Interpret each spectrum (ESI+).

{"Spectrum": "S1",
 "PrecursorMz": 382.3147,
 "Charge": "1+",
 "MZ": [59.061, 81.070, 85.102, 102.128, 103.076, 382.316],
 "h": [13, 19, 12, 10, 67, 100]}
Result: Low-mass fragments fit 102.128 C6H16N+, 85.102 C6H13+, 81.070 C6H9+, 59.061 C2H7N2+. No confident formula. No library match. It comes off at 523 s.

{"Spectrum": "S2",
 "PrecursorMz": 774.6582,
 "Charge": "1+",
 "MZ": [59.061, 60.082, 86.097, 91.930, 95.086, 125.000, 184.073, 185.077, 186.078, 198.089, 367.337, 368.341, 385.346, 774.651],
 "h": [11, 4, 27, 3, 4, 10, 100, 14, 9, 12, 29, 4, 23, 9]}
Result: Low-mass fragments fit 86.097 C5H12N+, 59.061 C2H7N2+. No confident formula. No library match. It comes off at 516 s.

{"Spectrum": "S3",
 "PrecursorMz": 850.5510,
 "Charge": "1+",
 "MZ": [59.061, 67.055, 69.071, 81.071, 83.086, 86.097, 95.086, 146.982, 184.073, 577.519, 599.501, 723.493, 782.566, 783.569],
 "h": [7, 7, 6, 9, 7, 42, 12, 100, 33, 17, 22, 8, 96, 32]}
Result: Low-mass fragments fit 95.086 C7H11+, 86.097 C5H12N+, 83.086 C6H11+, 81.071 C6H9+, 69.071 C5H9+, 67.055 C5H7+, 59.061 C2H7N2+. No confident formula. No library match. It comes off at 514 s.

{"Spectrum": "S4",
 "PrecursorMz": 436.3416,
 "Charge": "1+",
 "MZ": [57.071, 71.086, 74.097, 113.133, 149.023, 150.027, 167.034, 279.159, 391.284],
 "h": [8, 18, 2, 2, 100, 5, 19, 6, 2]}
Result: Ion C26H46NO4+, likely [M+NH4]+ of C26H42O4; structure open. Class: Benzene and substituted derivatives. It comes off at 513 s.
Chance of each structure for C26H42O4 [M+NH4]+: Dinonyl phthalate, CCCCCCCCCOC(=O)c1ccccc1C(=O)OCCCCCCCCC: 0.11; Octyl decyl phthalate, CCCCCCCCCCOC(=O)c1ccccc1C(=O)OCCCCCCCC: 0.05; 1-O-heptyl 2-O-undecyl benzene-1,2-dicarboxylate, CCCCCCCCCCCOC(=O)c1ccccc1C(=O)OCCCCCCC: 0.04; bis(2-ethylheptyl) benzene-1,2-dicarboxylate, CCCCCC(CC)COC(=O)c1ccccc1C(=O)OCC(CC)CCCCC: 0.03; something else: 0.77
Annotated peaks: m/z 57.071 C4H9+; m/z 71.086 C5H11+; m/z 149.023 C8H5O3+; m/z 167.034 C8H7O4+; m/z 279.159 C16H23O4+

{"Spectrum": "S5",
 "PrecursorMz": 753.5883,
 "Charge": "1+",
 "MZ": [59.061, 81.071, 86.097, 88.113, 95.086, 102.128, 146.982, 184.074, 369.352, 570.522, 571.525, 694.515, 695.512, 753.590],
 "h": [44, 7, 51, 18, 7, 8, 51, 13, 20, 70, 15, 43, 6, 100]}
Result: Likely the lipid SM 36:1;O2 (C41H83N2O6P, [M+Na]+). It comes off at 517 s.
Annotated peaks: m/z 59.061 C2H7N2+; m/z 81.071 C6H9+; m/z 86.097 C5H12N+; m/z 88.113 C5H14N+; m/z 95.086 C7H11+; m/z 102.128 C6H16N+; m/z 146.982 C2H5NaO4P+; m/z 694.515 C38H74NNaO6P+; m/z 695.512 C37H73N2NaO6P+; m/z 753.590 precursor

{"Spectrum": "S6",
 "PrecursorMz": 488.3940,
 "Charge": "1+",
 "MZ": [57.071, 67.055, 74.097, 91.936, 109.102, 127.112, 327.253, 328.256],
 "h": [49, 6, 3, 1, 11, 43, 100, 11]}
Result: Ion formula probably C27H54NO6+. It comes off at 518 s.
Annotated peaks: m/z 57.071 C4H9+; m/z 67.055 C5H7+; m/z 109.102 C8H13+; m/z 127.112 C8H15O+; m/z 327.253 C19H35O4+

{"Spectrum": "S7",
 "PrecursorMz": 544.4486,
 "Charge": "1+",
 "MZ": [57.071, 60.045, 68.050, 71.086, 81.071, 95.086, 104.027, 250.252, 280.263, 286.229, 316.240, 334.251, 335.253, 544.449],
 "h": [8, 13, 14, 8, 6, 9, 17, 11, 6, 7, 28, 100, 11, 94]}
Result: Formula candidates: C31H63NO4P+ 0.83. If right, neutral C31H62NO4P, [M+H]+. Under C31H63NO4P+: assigned ions: 334.251 C17H37NO3P+, 280.263 C18H34NO+, 250.252 C17H32N+, 95.086 C7H11+, 81.071 C6H9+, 71.086 C5H11+, 68.050 C4H6N+, 60.045 C2H6NO+, 57.071 C4H9+. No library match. It comes off at 517 s.

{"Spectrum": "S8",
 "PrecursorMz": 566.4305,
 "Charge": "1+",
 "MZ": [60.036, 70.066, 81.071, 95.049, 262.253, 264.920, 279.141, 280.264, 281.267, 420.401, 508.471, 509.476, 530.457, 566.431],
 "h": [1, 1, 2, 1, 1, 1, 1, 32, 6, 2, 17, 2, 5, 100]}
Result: Precursor loses HCl to 530.457. Low-mass fragments fit 81.071 C6H9+. No confident formula. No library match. It comes off at 515 s.

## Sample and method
Sample origin: Homo sapiens
Study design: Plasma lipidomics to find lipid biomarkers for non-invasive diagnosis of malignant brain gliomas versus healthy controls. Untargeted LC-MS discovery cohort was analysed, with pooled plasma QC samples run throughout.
Material: plasma
Extract: chloroform/methanol (2:1)
Project: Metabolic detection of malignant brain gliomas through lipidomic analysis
Tags: Malignant brain gliomas, Lipidomics
